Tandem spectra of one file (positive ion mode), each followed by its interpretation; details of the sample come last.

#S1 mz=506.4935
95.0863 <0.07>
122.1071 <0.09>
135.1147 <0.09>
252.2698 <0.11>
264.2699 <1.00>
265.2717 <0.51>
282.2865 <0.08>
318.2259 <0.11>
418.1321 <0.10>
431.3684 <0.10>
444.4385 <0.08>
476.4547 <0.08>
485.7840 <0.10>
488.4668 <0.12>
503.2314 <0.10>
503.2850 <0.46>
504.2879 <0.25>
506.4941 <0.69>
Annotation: Best ion formula, uncertain: C33H64NO2+. RT = 9.5 min

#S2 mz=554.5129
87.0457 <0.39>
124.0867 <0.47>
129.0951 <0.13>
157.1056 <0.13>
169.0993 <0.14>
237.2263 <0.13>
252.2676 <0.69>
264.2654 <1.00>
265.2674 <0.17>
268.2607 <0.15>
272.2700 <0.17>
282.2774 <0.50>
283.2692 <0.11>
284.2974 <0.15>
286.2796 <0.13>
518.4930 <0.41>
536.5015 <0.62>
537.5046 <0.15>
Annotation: Ion formula C34H68NO4+; adduct and structure open. RT = 9.5 min

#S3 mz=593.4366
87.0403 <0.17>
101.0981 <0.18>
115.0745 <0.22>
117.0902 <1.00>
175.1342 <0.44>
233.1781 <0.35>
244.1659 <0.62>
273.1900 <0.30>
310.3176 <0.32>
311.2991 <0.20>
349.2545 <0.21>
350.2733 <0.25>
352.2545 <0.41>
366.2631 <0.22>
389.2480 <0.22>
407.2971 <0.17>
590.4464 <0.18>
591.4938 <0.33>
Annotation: Best ion formula, uncertain: C30H61N2O9+. This scan alone may not settle the call. RT = 9.3 min

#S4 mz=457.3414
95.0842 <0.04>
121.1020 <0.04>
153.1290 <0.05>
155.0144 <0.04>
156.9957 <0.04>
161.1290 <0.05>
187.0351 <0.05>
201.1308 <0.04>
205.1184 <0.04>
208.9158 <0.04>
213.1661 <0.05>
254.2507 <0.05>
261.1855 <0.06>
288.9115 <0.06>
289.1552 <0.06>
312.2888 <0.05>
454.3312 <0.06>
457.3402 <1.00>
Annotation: Best ion formula, uncertain: C28H45N2O3+. This scan alone may not settle the call. RT = 9.3 min

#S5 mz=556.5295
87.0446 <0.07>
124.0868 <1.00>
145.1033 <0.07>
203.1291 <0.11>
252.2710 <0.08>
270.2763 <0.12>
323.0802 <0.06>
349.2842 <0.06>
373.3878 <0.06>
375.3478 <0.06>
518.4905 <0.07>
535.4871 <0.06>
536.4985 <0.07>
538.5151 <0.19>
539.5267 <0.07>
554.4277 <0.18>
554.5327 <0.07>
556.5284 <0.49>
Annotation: Ion formula C34H70NO4+; adduct and structure open. This scan alone may not settle the call. RT = 9.3 min

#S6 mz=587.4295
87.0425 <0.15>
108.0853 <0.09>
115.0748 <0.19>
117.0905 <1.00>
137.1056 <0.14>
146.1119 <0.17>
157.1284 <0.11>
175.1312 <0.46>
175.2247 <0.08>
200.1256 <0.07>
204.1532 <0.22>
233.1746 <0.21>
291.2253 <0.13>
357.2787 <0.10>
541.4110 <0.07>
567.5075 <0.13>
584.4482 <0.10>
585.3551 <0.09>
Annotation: Best ion formula, uncertain: C36H59O6+. RT = 9.3 min

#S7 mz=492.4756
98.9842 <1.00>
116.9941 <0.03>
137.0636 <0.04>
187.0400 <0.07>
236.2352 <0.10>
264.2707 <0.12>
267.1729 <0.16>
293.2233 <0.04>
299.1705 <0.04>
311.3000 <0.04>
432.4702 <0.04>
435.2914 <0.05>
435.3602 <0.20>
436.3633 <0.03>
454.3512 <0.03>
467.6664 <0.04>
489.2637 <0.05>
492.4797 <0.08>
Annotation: Ion formula C32H62NO2+; adduct and structure open. This scan alone may not settle the call. Some main peaks are unassigned, so the spectrum may be mixed. RT = 9.3 min

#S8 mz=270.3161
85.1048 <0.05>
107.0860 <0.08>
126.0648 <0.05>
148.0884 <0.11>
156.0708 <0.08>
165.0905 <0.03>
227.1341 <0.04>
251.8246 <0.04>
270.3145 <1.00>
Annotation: Best ion formula, uncertain: C18H40N+. RT = 9.5 min

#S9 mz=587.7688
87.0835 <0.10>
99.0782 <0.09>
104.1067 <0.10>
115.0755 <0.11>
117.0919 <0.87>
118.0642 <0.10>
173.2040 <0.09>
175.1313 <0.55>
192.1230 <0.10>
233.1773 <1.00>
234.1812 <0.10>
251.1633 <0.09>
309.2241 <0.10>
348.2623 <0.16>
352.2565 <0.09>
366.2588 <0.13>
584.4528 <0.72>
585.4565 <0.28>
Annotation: Low-mass fragments fit 118.0642 C8H8N+, 115.0755 C6H11O2+, 104.1067 C5H14NO+. No confident formula. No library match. RT = 9.3 min

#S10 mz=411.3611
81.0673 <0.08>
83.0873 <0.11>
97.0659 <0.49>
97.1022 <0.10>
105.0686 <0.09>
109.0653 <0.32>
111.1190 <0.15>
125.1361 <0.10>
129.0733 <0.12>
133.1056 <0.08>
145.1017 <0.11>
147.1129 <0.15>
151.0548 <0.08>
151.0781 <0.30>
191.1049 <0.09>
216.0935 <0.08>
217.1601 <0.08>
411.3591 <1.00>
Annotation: Best ion formula, uncertain: C29H47O+. RT = 9.4 min

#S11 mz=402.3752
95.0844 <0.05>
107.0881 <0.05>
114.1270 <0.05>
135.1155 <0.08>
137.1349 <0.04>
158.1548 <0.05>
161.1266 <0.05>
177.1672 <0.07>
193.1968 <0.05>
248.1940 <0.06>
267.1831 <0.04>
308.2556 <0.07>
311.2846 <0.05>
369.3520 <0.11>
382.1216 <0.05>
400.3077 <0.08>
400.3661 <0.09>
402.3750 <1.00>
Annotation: Best ion formula, uncertain: C27H48NO+. This scan alone may not settle the call. RT = 9.4 min

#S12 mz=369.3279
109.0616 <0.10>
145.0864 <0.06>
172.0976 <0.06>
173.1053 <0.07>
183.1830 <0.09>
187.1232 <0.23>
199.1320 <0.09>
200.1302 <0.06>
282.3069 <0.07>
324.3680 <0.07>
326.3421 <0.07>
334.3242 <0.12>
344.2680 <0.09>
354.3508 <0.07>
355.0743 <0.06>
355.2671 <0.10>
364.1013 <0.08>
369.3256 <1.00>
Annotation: Best ion formula, uncertain: C25H41N2+. This scan alone may not settle the call. RT = 9.5 min

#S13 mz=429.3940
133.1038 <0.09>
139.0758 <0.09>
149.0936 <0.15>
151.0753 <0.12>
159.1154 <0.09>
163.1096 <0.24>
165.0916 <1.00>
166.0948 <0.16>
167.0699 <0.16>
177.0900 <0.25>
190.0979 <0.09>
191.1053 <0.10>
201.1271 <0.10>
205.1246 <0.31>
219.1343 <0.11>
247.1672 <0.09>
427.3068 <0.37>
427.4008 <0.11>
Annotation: Best ion formula, uncertain: C26H53O4+. RT = 9.5 min

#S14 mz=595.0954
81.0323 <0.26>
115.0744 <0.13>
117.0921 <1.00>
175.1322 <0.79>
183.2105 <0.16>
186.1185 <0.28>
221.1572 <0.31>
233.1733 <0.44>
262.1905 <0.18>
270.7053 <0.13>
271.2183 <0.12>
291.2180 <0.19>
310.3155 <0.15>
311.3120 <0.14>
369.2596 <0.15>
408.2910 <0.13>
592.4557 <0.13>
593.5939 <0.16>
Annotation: No confident formula. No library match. RT = 9.3 min

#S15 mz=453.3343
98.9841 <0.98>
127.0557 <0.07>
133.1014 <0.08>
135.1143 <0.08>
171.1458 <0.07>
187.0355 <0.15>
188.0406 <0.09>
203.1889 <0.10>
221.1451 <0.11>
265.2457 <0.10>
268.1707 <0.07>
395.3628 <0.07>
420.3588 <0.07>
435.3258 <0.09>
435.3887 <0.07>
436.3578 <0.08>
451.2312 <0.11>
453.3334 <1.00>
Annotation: Best ion formula, uncertain: C23H50O6P+. Estimated probability 0.60. RT = 9.2 min.
Fragment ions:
  453.3334 precursor
  187.0355 C4H12O6P+
  133.1014 C10H13+
  98.9841 H4O4P+
Possible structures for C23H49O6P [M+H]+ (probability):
  2,3-dihydroxypropyl icosyl hydrogen phosphate, CCCCCCCCCCCCCCCCCCCCOP(=O)(O)OCC(O)CO 19%
  CC(C)(CCCCCO)CCCCOCCCCC(C)(C)CCCCOP(=O)(O)O 6%
  something else 75%

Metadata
Source: Homo sapiens
Acquired on: maXis impact HD
Sample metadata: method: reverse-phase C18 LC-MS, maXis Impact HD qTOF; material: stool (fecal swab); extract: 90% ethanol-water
Study: American Gut Phase 1 - Metabolomics
Keywords: human, stool, fecal, metabolome
